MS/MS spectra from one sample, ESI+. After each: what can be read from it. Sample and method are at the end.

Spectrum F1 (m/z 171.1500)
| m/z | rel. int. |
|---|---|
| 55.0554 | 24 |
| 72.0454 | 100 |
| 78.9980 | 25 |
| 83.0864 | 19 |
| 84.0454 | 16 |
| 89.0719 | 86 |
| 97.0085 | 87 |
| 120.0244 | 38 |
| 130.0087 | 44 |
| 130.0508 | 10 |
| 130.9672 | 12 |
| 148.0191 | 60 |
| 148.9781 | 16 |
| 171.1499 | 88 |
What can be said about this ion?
Ion C9H19N2O+, likely [M+H]+ of C9H18N2O; structure open. It comes off at 540 s.

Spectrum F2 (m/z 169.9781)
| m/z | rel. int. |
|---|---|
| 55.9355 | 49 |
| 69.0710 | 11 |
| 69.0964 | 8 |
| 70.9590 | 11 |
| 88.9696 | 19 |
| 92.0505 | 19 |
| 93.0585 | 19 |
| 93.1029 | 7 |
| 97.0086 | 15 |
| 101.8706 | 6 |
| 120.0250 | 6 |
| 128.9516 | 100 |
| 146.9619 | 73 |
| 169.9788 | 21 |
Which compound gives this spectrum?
Reads as inorganic or metal-containing ion. Estimated probability 0.80. It comes off at 542 s.

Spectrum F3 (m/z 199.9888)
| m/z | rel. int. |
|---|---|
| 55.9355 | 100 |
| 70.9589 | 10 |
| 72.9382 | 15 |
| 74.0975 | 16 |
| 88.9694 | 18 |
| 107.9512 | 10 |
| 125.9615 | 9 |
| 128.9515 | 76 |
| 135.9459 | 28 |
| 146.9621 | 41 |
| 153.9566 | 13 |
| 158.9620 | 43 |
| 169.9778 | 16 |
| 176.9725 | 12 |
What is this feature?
Reads as inorganic or metal-containing ion. Estimated probability 0.80. It comes off at 543 s.

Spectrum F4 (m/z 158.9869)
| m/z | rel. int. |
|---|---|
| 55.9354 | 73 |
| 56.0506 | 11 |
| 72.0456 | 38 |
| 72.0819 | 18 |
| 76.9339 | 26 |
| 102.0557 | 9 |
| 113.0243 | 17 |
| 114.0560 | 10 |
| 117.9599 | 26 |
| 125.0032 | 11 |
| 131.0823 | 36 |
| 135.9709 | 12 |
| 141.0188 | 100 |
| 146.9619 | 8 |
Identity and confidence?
Unassigned. It comes off at 545 s.

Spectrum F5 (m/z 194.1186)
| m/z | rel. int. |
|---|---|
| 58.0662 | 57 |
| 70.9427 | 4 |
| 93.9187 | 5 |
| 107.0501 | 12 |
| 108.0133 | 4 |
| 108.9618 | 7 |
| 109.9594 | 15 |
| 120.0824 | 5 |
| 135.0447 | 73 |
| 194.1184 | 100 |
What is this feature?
Tentatively (4-carboxyphenyl)methyl-trimethylazanium, C[N+](C)(C)Cc1ccc(C(=O)O)cc1 (C11H16NO2, [M]+). Estimated probability 0.56. It comes off at 546 s.
Peaks: 58.0662 C3H8N+ loss of C8H8O2; 107.0501 C7H7O+ loss of C4H9NO; 120.0824 C8H10N+ loss of C3H6O2; 135.0447 C8H7O2+ loss of C3H9N; 194.1184 precursor
Ranked candidates for C11H16NO2 [M]+: (4-carboxyphenyl)methyl-trimethylazanium, C[N+](C)(C)Cc1ccc(C(=O)O)cc1 (56%); (3-carboxyphenyl)methyl-trimethylazanium, C[N+](C)(C)Cc1cccc(C(=O)O)c1 (6%); other (38%)

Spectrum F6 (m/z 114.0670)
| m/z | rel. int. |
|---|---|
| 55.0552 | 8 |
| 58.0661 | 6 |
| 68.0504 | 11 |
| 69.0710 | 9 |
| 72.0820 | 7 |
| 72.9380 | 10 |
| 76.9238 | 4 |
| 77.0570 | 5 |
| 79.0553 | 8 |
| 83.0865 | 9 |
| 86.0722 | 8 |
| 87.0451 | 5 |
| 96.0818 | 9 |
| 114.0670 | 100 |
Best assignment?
Composition C4H8N3O+; not identified further. It comes off at 547 s.

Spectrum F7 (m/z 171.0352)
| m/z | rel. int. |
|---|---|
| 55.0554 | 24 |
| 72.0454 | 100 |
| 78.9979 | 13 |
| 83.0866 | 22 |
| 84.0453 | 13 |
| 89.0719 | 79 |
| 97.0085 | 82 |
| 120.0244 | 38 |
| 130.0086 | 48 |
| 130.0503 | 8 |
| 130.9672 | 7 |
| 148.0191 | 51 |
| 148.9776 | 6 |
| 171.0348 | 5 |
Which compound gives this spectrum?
Unassigned. It comes off at 548 s.

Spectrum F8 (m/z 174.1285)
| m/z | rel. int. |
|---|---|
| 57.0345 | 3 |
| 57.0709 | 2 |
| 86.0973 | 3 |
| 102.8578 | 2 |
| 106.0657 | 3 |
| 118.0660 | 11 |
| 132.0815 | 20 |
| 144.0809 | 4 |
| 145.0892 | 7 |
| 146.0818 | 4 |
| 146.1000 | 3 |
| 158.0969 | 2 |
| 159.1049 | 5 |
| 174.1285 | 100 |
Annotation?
Likely 2,2,4-Trimethyl-1,2-dihydroquinoline, CC1=CC(C)(C)Nc2ccccc21 (C12H15N, [M+H]+). Estimated probability 0.81. It comes off at 548 s.
Peaks: 57.0709 C4H9+ loss of C8H7N; 86.0973 C5H12N+ loss of C7H4; 106.0657 C7H8N+ loss of C5H8; 118.0660 C8H8N+ loss of C4H8; 132.0815 C9H10N+ loss of C3H6; 145.0892 C10H11N+•; 158.0969 C11H12N+ loss of CH4; 159.1049 C11H13N+•; 174.1285 precursor
Ranked candidates for C12H15N [M+H]+: 2,2,4-Trimethyl-1,2-dihydroquinoline, CC1=CC(C)(C)Nc2ccccc21 (81%); other (19%)

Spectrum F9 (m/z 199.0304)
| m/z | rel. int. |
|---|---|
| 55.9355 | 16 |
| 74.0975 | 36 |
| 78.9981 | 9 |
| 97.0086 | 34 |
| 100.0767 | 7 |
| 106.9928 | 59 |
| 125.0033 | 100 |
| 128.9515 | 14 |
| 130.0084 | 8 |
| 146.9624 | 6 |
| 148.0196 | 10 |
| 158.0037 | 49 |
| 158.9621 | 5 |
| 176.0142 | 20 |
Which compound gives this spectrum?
Unknown. It comes off at 553 s.

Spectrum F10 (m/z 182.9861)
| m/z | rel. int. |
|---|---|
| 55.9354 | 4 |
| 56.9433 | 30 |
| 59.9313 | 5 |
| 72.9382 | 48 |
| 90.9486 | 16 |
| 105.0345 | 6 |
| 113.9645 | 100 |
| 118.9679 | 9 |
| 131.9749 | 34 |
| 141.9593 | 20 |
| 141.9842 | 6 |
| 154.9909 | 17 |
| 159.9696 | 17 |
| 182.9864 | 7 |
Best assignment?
Reads as inorganic or metal-containing ion. Estimated probability 0.80. It comes off at 553 s.

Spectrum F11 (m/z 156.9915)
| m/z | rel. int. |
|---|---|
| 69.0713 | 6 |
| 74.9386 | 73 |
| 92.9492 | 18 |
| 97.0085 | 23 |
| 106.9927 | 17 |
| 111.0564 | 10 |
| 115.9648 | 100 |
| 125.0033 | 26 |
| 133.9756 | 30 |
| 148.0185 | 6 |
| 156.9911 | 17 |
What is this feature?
Reads as inorganic or metal-containing ion. This scan alone may not settle the call. Estimated probability 0.68. It comes off at 553 s.

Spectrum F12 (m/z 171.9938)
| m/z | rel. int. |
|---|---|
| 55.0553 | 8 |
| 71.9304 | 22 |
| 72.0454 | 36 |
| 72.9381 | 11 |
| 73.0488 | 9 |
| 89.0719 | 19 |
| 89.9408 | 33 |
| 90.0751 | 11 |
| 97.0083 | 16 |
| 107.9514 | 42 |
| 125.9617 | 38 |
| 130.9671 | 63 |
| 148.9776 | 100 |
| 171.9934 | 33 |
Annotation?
Reads as inorganic or metal-containing ion. Estimated probability 0.80. It comes off at 553 s.

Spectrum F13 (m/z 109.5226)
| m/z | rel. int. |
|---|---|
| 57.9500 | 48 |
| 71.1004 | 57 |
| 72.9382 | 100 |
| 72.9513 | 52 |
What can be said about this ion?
Reads as inorganic or metal-containing ion. Estimated probability 0.65. It comes off at 557 s.

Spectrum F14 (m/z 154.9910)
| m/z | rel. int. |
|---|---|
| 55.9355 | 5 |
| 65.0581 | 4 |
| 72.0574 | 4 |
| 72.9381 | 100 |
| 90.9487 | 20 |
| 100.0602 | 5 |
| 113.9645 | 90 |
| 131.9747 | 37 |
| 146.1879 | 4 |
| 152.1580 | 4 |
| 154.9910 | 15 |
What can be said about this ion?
Reads as inorganic or metal-containing ion. Estimated probability 0.80. It comes off at 558 s.

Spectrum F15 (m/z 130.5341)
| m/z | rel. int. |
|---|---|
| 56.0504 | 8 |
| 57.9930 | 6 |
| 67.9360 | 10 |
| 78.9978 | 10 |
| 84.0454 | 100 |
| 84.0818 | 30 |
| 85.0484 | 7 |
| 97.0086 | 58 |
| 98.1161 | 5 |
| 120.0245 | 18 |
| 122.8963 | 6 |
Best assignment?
No confident match or formula. It comes off at 559 s.

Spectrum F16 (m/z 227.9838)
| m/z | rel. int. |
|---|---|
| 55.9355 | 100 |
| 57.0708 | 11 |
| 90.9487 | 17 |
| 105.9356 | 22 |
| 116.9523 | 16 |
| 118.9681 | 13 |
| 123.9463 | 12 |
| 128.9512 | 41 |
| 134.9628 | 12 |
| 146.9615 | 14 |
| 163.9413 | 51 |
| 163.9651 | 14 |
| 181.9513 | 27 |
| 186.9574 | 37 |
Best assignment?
Reads as inorganic or metal-containing ion. Estimated probability 0.80. It comes off at 563 s.

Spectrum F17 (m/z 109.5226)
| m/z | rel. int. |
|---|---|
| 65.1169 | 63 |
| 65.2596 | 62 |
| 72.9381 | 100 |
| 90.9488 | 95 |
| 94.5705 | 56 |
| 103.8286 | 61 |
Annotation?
Reads as inorganic or metal-containing ion. This scan alone may not settle the call. Estimated probability 0.74. It comes off at 563 s.

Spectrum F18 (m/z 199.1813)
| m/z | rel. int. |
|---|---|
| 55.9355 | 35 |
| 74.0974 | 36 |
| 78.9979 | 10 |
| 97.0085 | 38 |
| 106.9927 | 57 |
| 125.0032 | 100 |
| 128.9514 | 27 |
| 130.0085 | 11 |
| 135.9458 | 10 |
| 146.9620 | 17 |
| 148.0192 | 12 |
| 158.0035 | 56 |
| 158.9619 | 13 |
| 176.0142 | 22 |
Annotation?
Best ion formula, uncertain: C11H23N2O+. Some main peaks are unassigned, so the spectrum may be mixed. It comes off at 565 s.

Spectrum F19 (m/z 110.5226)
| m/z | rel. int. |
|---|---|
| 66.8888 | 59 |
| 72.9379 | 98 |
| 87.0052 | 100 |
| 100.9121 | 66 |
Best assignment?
Reads as inorganic or metal-containing ion. Estimated probability 0.65. It comes off at 568 s.

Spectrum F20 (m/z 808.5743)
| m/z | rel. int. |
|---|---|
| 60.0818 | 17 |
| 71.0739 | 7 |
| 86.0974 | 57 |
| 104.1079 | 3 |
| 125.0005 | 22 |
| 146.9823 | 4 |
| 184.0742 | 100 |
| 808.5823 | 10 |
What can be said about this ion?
[M+H]+ of C42H82NO11P; a weak lead is CCCCCCCCCCCCCCCC(=O)OCC(COP(=O)([O-])OCC[N+](C)(C)C)OC(=O)CCCCCCCC1OOC(CCCCCCCC)O1 or something close to it. Estimated probability 0.53. It comes off at 568 s.
Peaks: 60.0818 C3H10N+; 86.0974 C5H12N+; 125.0005 C2H6O4P+; 184.0742 C5H15NO4P+; 808.5823 precursor
Ranked candidates for C42H82NO11P [M+H]+: CCCCCCCCCCCCCCCC(=O)OCC(COP(=O)([O-])OCC[N+](C)(C)C)OC(=O)CCCCCCCC1OOC(CCCCCCCC)O1 (33%); other (67%)

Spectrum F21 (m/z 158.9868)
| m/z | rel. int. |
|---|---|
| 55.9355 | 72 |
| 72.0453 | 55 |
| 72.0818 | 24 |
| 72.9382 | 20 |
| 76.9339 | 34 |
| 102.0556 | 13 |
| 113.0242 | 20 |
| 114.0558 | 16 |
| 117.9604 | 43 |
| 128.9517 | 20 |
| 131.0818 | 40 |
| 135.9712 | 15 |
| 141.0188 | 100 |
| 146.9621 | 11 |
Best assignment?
Not annotated. It comes off at 573 s.

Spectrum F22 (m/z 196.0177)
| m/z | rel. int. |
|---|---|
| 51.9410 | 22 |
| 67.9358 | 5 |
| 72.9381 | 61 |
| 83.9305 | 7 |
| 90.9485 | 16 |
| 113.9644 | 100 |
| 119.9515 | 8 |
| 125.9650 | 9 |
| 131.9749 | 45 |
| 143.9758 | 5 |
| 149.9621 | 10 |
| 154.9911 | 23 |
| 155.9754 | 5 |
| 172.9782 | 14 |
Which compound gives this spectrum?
Reads as inorganic or metal-containing ion. Estimated probability 0.80. It comes off at 573 s.

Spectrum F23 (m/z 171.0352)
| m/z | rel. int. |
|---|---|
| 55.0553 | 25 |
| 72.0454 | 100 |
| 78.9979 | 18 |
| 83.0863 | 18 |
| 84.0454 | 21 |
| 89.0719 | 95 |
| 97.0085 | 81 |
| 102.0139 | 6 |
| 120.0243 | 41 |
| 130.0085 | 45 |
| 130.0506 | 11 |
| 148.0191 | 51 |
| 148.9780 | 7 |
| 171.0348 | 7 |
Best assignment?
No annotation. It comes off at 574 s.

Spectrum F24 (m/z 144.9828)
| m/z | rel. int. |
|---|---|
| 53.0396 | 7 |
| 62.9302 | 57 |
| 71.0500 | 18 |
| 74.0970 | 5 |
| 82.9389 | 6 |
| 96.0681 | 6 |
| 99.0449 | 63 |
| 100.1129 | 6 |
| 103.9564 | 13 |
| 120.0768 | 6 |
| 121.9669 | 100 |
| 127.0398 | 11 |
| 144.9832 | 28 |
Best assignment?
Reads as inorganic or metal-containing ion. This scan alone may not settle the call. Estimated probability 0.78. It comes off at 575 s.

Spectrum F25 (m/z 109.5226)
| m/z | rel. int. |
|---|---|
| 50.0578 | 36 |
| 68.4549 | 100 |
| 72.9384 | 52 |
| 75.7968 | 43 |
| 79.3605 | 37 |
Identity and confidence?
Reads as inorganic or metal-containing ion. This scan alone may not settle the call. Estimated probability 0.78. It comes off at 578 s.

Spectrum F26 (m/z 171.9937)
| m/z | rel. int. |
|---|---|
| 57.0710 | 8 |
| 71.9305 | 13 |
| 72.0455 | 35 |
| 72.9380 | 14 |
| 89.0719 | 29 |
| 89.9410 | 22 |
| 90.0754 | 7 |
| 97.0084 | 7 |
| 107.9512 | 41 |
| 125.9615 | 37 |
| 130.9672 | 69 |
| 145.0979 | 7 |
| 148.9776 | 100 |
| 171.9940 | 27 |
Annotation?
Reads as inorganic or metal-containing ion. Estimated probability 0.80. It comes off at 579 s.

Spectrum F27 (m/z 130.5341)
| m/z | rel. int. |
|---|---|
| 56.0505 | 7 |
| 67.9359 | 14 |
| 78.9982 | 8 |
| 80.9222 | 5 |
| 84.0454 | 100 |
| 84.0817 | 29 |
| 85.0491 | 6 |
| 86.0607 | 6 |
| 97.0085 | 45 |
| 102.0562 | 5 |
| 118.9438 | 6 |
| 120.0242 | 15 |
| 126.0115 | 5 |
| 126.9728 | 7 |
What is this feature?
No annotation. It comes off at 584 s.

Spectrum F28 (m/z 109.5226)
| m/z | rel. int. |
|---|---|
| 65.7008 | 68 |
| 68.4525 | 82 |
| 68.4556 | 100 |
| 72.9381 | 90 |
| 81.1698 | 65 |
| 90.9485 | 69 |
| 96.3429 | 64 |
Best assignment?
Reads as inorganic or metal-containing ion. This scan alone may not settle the call. Estimated probability 0.78. It comes off at 585 s.

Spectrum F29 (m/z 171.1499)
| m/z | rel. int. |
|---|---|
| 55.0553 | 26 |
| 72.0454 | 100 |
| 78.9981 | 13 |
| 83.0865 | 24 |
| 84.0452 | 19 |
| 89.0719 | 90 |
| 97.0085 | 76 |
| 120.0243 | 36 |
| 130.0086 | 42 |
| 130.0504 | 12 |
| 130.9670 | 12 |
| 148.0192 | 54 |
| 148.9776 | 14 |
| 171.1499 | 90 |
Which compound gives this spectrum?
Ion C9H19N2O+, likely [M+H]+ of C9H18N2O; structure open. Estimated probability 0.79. It comes off at 585 s.
Peaks: 55.0553 C4H7+ loss of C5H12N2O; 72.0454 C3H6NO+ loss of C6H13N; 83.0865 C6H11+ loss of C3H8N2O; 84.0452 C4H6NO+ loss of C5H13N; 89.0719 C3H9N2O+ loss of C6H10; 171.1499 precursor
Ranked candidates for C9H18N2O [M+H]+: 3-Cyclohexyl-1,1-dimethylurea, CN(C)C(=O)NC1CCCCC1 (43%); other (57%)

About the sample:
MS platform: Q Exactive
Study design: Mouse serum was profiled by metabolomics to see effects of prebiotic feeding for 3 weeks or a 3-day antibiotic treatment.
Run type: blank
Data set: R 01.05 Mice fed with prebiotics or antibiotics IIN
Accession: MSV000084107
